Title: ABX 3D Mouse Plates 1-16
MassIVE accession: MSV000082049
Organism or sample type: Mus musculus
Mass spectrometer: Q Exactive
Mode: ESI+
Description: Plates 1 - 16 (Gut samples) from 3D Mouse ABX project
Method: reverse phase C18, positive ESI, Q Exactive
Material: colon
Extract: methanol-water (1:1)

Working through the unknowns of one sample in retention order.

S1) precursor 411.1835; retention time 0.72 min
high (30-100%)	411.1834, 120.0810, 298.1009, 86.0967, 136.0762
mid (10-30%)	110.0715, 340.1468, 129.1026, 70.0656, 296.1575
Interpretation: Low-mass fragments fit 136.0762 C8H10NO+, 110.0715 C5H8N3+, 86.0967 C5H12N+. Possible markers: 136.0762 (tyrosine immonium), 110.0715 (histidine immonium), 86.0967 (leucine or isoleucine immonium).

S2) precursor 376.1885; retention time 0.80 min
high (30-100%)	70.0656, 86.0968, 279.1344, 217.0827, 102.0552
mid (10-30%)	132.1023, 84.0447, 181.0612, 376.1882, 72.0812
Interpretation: Tentatively Pro-Pro-Tyr, O=C(O)C(Cc1ccc(O)cc1)NC(=O)C1CCCN1C(=O)C1CCCN1 or a related isomer (C19H25N3O5, [M+H]+). A better scan would help confirm this.
Possible structures for C19H25N3O5 [M+H]+ (probability): Pro-Pro-Tyr, O=C(O)C(Cc1ccc(O)cc1)NC(=O)C1CCCN1C(=O)C1CCCN1 (53%); something else (47%)

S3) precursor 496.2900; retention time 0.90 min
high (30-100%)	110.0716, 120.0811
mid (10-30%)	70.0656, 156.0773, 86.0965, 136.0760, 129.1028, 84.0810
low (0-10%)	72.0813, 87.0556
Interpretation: Low-mass fragments fit 110.0716 C5H8N3+, 86.0965 C5H12N+, 70.0656 C4H8N+. Possible markers: 110.0716 (histidine immonium), 86.0965 (leucine or isoleucine immonium), 70.0656 (proline immonium).

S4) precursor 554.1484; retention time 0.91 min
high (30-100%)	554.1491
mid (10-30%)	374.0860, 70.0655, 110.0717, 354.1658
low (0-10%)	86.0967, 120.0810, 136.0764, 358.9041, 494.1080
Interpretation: Mass differences fit C6H12O6 to 374.0860. Low-mass fragments fit 136.0764 C8H10NO+, 86.0967 C5H12N+, 70.0655 C4H8N+. Possible markers: 136.0764 (tyrosine immonium), 86.0967 (leucine or isoleucine immonium), 70.0655 (proline immonium).

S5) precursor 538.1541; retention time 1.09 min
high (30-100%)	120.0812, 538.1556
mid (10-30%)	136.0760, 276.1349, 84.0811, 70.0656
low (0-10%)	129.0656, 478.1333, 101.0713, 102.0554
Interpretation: Low-mass fragments fit 136.0760 C8H10NO+, 84.0811 C5H10N+, 70.0656 C4H8N+. Possible markers: 136.0760 (tyrosine immonium), 84.0811 (lysine or pipecolate immonium).

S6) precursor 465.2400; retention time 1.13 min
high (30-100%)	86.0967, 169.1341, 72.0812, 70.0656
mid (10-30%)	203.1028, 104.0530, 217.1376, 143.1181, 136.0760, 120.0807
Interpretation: Low-mass fragments fit 169.1341 C9H17N2O+, 86.0967 C5H12N+, 72.0812 C4H10N+. Possible markers: 86.0967 (leucine or isoleucine immonium).

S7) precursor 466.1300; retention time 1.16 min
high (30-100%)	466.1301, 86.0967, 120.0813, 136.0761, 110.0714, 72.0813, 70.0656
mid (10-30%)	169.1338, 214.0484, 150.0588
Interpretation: Low-mass fragments fit 136.0761 C8H10NO+, 110.0714 C5H8N3+, 86.0967 C5H12N+. Possible markers: 136.0761 (tyrosine immonium), 110.0714 (histidine immonium), 86.0967 (leucine or isoleucine immonium).

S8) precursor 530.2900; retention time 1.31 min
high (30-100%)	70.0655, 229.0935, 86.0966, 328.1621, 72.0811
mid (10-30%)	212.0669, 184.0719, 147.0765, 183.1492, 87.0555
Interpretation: Low-mass fragments fit 86.0966 C5H12N+, 72.0811 C4H10N+, 70.0655 C4H8N+. Possible markers: 70.0655 (proline immonium). Tentative formulas, best first: C25H44N3O7S+ (score 0.14, explains 100%).

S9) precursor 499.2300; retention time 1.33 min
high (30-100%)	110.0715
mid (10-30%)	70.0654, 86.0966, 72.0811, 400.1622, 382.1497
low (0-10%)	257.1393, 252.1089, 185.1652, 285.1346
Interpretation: Tentative composition C24H31N6O6+.

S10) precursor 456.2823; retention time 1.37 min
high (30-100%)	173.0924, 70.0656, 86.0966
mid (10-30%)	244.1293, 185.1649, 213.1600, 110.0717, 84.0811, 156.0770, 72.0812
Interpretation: Peaks explained: 173.0924 C7H13N2O3+, 86.0966 C5H12N+, 70.0656 C4H8N+. Tentative composition C21H38N5O6+.

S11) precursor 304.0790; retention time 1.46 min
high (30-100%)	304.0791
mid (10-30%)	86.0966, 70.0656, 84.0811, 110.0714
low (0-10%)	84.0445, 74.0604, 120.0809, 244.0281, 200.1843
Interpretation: Low-mass fragments fit 86.0966 C5H12N+, 84.0811 C5H10N+, 70.0656 C4H8N+. Possible markers: 86.0966 (leucine or isoleucine immonium), 84.0811 (lysine or pipecolate immonium), 70.0656 (proline immonium). Tentative formulas, best first: C11H18N3O3S2+ (score 0.28, explains 73%).

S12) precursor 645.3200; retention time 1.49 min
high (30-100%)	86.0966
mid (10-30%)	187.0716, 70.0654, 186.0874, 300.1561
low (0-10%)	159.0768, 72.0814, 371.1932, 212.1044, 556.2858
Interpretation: Tentative composition C26H45N8O11+.

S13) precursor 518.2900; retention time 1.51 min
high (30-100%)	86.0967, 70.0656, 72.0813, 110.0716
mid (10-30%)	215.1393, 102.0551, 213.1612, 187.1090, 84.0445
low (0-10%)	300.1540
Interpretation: Low-mass fragments fit 86.0967 C5H12N+, 72.0813 C4H10N+, 70.0656 C4H8N+. Possible markers: 86.0967 (leucine or isoleucine immonium), 70.0656 (proline immonium).

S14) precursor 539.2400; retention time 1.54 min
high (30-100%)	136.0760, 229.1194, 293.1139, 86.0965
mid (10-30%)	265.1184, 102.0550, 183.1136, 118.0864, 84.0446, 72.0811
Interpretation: Low-mass fragments fit 136.0760 C8H10NO+, 102.0550 C4H8NO2+, 86.0965 C5H12N+. Possible markers: 136.0760 (tyrosine immonium), 86.0965 (leucine or isoleucine immonium). Tentative formulas, best first: C29H35N2O8+ (score 0.12, explains 86%).

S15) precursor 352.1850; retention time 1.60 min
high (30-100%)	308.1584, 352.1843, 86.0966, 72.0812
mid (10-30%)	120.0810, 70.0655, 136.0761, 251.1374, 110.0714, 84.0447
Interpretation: Tentative composition C15H27N3NaO5+.

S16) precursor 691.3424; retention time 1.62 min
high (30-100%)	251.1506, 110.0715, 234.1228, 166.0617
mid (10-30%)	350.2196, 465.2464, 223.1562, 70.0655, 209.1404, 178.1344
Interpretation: Low-mass fragments fit 110.0715 C5H8N3+, 70.0655 C4H8N+. Possible markers: 110.0715 (histidine immonium).

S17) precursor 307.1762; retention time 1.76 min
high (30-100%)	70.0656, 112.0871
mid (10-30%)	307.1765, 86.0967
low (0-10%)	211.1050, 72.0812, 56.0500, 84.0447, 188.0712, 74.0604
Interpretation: [M+H]+ of C15H22N4O3; probably Feruloyl agmatine, COc1cc(C=CC(=O)NCCCCNC(=N)N)ccc1O or a near isomer. A better scan would help confirm this.
Possible structures for C15H22N4O3 [M+H]+ (probability): Feruloyl agmatine, COc1cc(C=CC(=O)NCCCCNC(=N)N)ccc1O (30%); something else (70%)

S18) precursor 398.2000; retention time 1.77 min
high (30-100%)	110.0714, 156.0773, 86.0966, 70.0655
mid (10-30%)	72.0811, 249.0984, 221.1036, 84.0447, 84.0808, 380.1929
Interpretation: Low-mass fragments fit 110.0714 C5H8N3+, 86.0966 C5H12N+, 70.0655 C4H8N+. Possible markers: 110.0714 (histidine immonium), 86.0966 (leucine or isoleucine immonium), 70.0655 (proline immonium).

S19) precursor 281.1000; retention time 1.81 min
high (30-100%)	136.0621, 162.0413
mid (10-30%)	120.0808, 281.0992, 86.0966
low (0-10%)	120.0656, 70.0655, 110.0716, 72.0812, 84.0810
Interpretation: [M+H]+ of C10H12N6O4; best candidate, uncertain: 3-hydroxy-2-(7H-purin-6-ylcarbamoylamino)butanoic acid, CC(O)C(NC(=O)Nc1ncnc2nc[nH]c12)C(=O)O.
Possible structures for C10H12N6O4 [M+H]+ (probability): 3-hydroxy-2-(7H-purin-6-ylcarbamoylamino)butanoic acid, CC(O)C(NC(=O)Nc1ncnc2nc[nH]c12)C(=O)O (65%); something else (35%)

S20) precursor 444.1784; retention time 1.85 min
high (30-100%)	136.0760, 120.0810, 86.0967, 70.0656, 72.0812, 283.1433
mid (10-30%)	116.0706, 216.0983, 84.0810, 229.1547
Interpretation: [M+H]+ of C22H25N3O7; probably Tyr-Phe-Asp, NC(Cc1ccc(O)cc1)C(=O)NC(Cc1ccccc1)C(=O)NC(CC(=O)O)C(=O)O or a near isomer.
Possible structures for C22H25N3O7 [M+H]+ (probability): Tyr-Phe-Asp, NC(Cc1ccc(O)cc1)C(=O)NC(Cc1ccccc1)C(=O)NC(CC(=O)O)C(=O)O (71%); something else (29%)

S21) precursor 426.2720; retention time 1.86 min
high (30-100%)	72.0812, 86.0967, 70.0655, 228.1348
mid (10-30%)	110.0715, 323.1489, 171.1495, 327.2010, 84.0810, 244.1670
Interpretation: Tentative composition C20H36N5O5+. Another ion of the same compound would help confirm this.

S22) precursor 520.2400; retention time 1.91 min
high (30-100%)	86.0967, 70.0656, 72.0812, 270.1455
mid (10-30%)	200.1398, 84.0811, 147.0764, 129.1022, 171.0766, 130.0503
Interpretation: C24H34N5O8+; most likely C24H33N5O8 as [M+H]+. No structure assigned. A better scan would help confirm this.

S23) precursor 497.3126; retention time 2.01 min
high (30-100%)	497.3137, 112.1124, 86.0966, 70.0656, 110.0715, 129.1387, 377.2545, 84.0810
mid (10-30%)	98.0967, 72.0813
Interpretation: C28H41N4O4+; most likely C28H40N4O4 as [M+H]+. No structure assigned. A better scan would help confirm this.
Possible structures for C28H40N4O4 [M+H]+ (probability): O=C1CC(c2ccc(O)cc2)NCCCNCCCCN(C(=O)CCc2ccc(O)cc2)CCCN1 (in silico) (16%); something else (84%)

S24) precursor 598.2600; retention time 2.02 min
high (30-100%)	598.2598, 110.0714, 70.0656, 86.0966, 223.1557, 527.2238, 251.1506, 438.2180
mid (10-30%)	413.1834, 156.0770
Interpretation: Low-mass fragments fit 110.0714 C5H8N3+, 86.0966 C5H12N+, 70.0656 C4H8N+. Possible markers: 110.0714 (histidine immonium), 86.0966 (leucine or isoleucine immonium), 70.0656 (proline immonium).

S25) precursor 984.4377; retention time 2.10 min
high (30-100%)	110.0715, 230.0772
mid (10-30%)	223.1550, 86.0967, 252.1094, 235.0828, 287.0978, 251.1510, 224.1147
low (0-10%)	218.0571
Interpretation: Low-mass fragments fit 110.0715 C5H8N3+, 86.0967 C5H12N+. Possible markers: 110.0715 (histidine immonium).

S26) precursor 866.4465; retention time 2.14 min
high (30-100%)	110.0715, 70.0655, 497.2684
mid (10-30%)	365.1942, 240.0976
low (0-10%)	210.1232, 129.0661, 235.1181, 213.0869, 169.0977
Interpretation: Low-mass fragments fit 129.0661 C5H9N2O2+, 110.0715 C5H8N3+, 70.0655 C4H8N+. Possible markers: 110.0715 (histidine immonium), 70.0655 (proline immonium).

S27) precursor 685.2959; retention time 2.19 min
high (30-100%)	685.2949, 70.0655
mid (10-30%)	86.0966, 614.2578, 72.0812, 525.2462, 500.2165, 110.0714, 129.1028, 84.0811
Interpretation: Low-mass fragments fit 86.0966 C5H12N+, 72.0812 C4H10N+, 70.0655 C4H8N+. Possible markers: 86.0966 (leucine or isoleucine immonium), 70.0655 (proline immonium).

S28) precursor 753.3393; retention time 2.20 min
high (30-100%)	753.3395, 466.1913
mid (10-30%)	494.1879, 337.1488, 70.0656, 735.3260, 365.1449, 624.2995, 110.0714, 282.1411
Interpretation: Mass differences fit C5H7NO3 to 624.2995. C30H50N8NaO13+; most likely C30H50N8O13 as [M+Na]+. No structure assigned. Another ion of the same compound would help confirm this.

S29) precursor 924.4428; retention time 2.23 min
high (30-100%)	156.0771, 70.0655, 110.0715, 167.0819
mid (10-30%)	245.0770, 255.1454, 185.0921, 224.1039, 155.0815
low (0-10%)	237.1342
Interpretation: Low-mass fragments fit 156.0771 C6H10N3O2+, 110.0715 C5H8N3+, 70.0655 C4H8N+. Possible markers: 110.0715 (histidine immonium), 70.0655 (proline immonium).

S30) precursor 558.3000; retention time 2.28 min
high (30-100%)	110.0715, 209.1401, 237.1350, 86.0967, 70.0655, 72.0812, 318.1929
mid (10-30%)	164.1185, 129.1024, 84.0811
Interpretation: Low-mass fragments fit 110.0715 C5H8N3+, 86.0967 C5H12N+, 70.0655 C4H8N+. Possible markers: 110.0715 (histidine immonium), 86.0967 (leucine or isoleucine immonium), 70.0655 (proline immonium).

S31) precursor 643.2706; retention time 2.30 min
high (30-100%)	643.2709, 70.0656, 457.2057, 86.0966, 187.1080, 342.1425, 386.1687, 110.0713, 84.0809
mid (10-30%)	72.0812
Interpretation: C28H40N6NaO10+; most likely C28H40N6O10 as [M+Na]+. No structure assigned. Another ion of the same compound would help confirm this.

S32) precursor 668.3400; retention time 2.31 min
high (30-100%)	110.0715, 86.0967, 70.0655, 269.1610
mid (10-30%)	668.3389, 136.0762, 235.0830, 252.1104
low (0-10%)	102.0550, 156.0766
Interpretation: Low-mass fragments fit 110.0715 C5H8N3+, 86.0967 C5H12N+, 70.0655 C4H8N+. Possible markers: 110.0715 (histidine immonium), 86.0967 (leucine or isoleucine immonium), 70.0655 (proline immonium).

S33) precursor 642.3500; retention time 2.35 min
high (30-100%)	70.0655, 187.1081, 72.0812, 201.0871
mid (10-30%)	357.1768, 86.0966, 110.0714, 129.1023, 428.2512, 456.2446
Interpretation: Tentative composition C32H52NO12+. This spectrum alone may not be enough to confirm it.
Possible structures for C32H51NO12 [M+H]+ (probability): C[N+](C)(C)CC(CC(=O)[O-])OC(=O)CCCCCCCCCCCCc1cc(O)cc(OC2OC(C(=O)O)C(O)C(O)C2O)c1 (in silico) (11%); something else (89%)

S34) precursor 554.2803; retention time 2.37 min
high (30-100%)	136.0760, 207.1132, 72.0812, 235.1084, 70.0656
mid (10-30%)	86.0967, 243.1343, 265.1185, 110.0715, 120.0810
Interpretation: Assigned ions: 235.1084 C12H15N2O3+, 207.1132 C11H15N2O2+, 136.0760 C8H10NO+, 72.0812 C4H10N+. Tentative composition C25H40N5O9+.
